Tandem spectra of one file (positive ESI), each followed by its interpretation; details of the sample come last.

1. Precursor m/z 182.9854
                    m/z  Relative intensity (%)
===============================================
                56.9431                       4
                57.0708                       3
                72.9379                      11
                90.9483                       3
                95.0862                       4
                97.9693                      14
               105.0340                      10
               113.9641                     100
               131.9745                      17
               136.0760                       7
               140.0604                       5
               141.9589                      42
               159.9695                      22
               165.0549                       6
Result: Likely inorganic or metal-containing ion. (p = 0.80). tR 8.4 min.

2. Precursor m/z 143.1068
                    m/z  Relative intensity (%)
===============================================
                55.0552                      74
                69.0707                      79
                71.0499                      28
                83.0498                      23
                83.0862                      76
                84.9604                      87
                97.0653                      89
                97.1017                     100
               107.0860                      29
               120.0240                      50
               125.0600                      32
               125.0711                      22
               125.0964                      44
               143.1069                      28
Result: Ion C8H15O2+, likely [M+H]+ of C8H14O2; structure open. (p = 0.83). tR 8.4 min.
Assigned peaks: 55.0552 C4H7+ loss of C4H8O2; 69.0707 C5H9+ loss of C3H6O2; 71.0499 C4H7O+ loss of C4H8O; 83.0498 C5H7O+ loss of C3H8O; 83.0862 C6H11+ loss of C2H4O2; 97.0653 C6H9O+ loss of C2H6O; 97.1017 C7H13+ loss of CH2O2; 107.0860 C8H11+ loss of 2 H2O; 125.0964 C8H13O+ loss of H2O; 143.1069 C8H15O2+ precursor

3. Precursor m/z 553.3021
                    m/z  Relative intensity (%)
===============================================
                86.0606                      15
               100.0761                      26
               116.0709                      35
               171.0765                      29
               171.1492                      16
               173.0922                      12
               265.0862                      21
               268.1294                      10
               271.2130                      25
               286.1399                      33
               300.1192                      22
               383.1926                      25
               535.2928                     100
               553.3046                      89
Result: Losses from the precursor: H2O to 535.2928. By mass alone: 173.0922 C7H13N2O3+, 171.0765 C7H11N2O3+, 116.0709 C5H10NO2+, 100.0761 C5H10NO+, 86.0606 C4H8NO+. Ranked ion formulas (unconfirmed): C30H41N4O6+, score 0.40. tR 8.4 min.

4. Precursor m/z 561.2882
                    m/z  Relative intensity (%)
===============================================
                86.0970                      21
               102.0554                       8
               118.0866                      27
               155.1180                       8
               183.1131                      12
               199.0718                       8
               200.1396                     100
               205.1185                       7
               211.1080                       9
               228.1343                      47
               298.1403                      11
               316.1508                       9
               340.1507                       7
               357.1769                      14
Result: By mass alone: 118.0866 C5H12NO2+, 102.0554 C4H8NO2+, 86.0970 C5H12N+. Commonly read as 86.0970 (leucine or isoleucine immonium), though other structures fit. tR 8.4 min.

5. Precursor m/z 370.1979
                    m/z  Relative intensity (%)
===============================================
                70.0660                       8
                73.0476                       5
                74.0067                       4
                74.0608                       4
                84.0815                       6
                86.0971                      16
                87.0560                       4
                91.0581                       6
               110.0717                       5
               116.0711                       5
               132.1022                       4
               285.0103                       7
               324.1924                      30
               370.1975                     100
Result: Tentative composition C17H28N3O6+. This ion alone may not settle the call. (p = 0.57). tR 8.5 min.
Assigned peaks: 70.0660 C4H8N+; 74.0608 C3H8NO+; 84.0815 C5H10N+; 86.0971 C5H12N+; 87.0560 C3H7N2O+; 110.0717 C5H8N3+; 116.0711 C5H10NO2+; 132.1022 C6H14NO2+; 324.1924 C16H26N3O4+ loss of CH2O2; 370.1975 C17H28N3O6+ precursor

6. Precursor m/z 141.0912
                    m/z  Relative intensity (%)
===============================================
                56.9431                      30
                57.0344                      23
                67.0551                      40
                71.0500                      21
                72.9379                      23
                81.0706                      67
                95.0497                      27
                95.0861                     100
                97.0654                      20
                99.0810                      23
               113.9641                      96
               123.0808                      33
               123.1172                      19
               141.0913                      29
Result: Ion C8H13O2+, likely [M+H]+ of C8H12O2; structure open. (p = 0.86). tR 8.5 min.
Assigned peaks: 57.0344 C3H5O+ loss of C5H8O; 67.0551 C5H7+ loss of C3H6O2; 71.0500 C4H7O+ loss of C4H6O; 81.0706 C6H9+ loss of C2H4O2; 95.0497 C6H7O+ loss of C2H6O; 95.0861 C7H11+ loss of CH2O2; 97.0654 C6H9O+ loss of C2H4O; 99.0810 C6H11O+ loss of C2H2O; 123.0808 C8H11O+ loss of H2O; 141.0913 C8H13O2+ precursor

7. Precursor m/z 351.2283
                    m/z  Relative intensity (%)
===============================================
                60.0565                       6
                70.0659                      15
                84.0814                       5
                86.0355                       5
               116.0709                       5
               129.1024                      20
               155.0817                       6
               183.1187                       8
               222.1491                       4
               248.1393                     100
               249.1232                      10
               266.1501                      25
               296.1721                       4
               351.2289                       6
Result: Tentative composition C19H31N2O4+. This scan alone may not settle the call. tR 8.5 min.

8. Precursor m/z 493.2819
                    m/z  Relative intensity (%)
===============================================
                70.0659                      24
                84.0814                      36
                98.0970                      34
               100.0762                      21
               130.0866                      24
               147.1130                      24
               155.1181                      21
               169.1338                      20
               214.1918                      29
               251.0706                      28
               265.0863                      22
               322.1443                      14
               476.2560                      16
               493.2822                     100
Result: Tentatively O=C1C2c3cc(ccc3OC2c2ccc(O)cc2)C2CC(O)=NCCCN1CCCCNCCCN2 or a related isomer (C28H36N4O4, [M+H]+). (p = 0.51). tR 8.5 min.
Assigned peaks: 70.0659 C4H8N+; 84.0814 C5H10N+; 98.0970 C6H12N+; 100.0762 C5H10NO+; 130.0866 C6H12NO2+; 147.1130 C6H15N2O2+; 155.1181 C8H15N2O+; 169.1338 C9H17N2O+; 214.1918 C11H24N3O+; 251.0706 C16H11O3+; 265.0863 C17H13O3+; 322.1443 C20H20NO3+; 476.2560 C28H34N3O4+ loss of NH3; 493.2822 C28H37N4O4+ precursor
Candidates for C28H36N4O4 [M+H]+, with the chance of each: 0.33 O=C1C2c3cc(ccc3OC2c2ccc(O)cc2)C2CC(O)=NCCCN1CCCCNCCCN2; 0.13 O=C1CC2NCCCNCCCCN(CCCN1)C(=O)C=Cc1ccc(O)c(c1)Oc1ccc2cc1; 0.05 O=C1CC2NCCCNCCCCN(CCCN1)C(=O)C1c3c(cccc32)OC1c1ccc(O)cc1; 0.49 not listed

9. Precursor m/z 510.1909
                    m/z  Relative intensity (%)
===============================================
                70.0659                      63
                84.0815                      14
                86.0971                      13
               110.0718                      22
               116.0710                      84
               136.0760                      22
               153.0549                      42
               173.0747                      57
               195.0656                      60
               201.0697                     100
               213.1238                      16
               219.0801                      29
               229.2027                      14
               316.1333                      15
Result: Tentative composition C22H29N4O10+. The selected precursor is its M+1 isotope peak. (p = 0.72). tR 8.5 min.

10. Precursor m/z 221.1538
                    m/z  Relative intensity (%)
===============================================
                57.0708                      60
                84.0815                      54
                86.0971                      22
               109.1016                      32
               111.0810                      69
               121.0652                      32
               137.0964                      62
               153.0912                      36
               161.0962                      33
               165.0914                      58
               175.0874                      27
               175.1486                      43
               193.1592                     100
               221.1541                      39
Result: Possibly a dimer of the ion at 111.0810. Losses from the precursor: CO to 193.1592, CH2O2 to 175.1486, C4H8 to 165.0914, C5H8 to 153.0912. By mass alone: 111.0810 C7H11O+, 109.1016 C8H13+, 86.0971 C5H12N+, 84.0815 C5H10N+, 57.0708 C4H9+. Commonly read as 86.0971 (leucine or isoleucine immonium), 84.0815 (lysine or pipecolate immonium), though other structures fit. tR 8.5 min.

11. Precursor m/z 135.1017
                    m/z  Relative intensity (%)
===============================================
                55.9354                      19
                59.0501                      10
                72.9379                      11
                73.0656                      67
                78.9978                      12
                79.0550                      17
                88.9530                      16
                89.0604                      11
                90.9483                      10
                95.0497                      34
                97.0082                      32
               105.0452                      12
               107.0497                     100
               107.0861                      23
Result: Ion C6H15O3+, likely [M+H]+ of C6H14O3; structure open. Some main peaks are unassigned, so the spectrum may be mixed. tR 8.5 min.

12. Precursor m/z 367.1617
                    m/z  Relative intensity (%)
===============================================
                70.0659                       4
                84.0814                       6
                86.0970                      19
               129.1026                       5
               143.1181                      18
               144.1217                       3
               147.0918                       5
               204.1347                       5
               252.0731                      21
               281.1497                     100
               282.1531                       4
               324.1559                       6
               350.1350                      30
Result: Tentative composition C16H23N4O6+. (p = 0.81). tR 8.5 min.
Assigned peaks: 70.0659 C4H8N+; 84.0814 C5H10N+; 86.0970 C5H12N+; 129.1026 C6H13N2O+; 143.1181 C7H15N2O+; 147.0918 C9H11N2+; 204.1347 C8H18N3O3+; 281.1497 C14H21N2O4+ loss of C2H2N2O2; 324.1559 C15H22N3O5+ loss of HNCO; 350.1350 C16H20N3O6+ loss of NH3

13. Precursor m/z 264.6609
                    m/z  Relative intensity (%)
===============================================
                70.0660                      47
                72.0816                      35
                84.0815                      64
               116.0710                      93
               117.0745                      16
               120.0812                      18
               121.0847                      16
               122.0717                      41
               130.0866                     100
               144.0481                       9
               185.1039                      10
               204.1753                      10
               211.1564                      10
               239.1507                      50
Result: Unknown. tR 8.5 min.

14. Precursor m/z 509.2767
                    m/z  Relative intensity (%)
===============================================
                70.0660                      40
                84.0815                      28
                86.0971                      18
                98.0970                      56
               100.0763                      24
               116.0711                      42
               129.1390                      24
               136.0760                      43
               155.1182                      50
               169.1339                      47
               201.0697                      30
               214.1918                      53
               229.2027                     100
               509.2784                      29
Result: Ion C28H37N4O5+, likely [M+H]+ of C28H36N4O5; structure open. This scan alone may not settle the call. (p = 0.90). tR 8.5 min.
Assigned peaks: 70.0660 C4H8N+; 84.0815 C5H10N+; 86.0971 C5H12N+; 98.0970 C6H12N+; 100.0763 C5H10NO+; 116.0711 C5H10NO2+; 129.1390 C7H17N2+; 136.0760 C8H10NO+; 155.1182 C8H15N2O+; 169.1339 C9H17N2O+; 201.0697 C16H9+; 214.1918 C11H24N3O+; 229.2027 C11H25N4O+; 509.2784 C28H37N4O5+ precursor

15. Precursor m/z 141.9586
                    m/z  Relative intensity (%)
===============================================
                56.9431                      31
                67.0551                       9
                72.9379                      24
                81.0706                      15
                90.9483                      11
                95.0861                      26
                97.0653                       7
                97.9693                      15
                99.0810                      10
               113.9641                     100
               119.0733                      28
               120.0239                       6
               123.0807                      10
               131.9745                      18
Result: Likely iron adduct ion: FeC3H4NO2+. (p = 0.97). tR 8.6 min.

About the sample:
Organism: Mus musculus
Instrument: Q-Exactive
Study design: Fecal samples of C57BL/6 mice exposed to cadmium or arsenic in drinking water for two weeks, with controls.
Method: nanoLC Q-Exactive positive DDA
Material: feces
Strain: C57BL/6
Medium: drinking water
Time: 2 weeks exposure
Project: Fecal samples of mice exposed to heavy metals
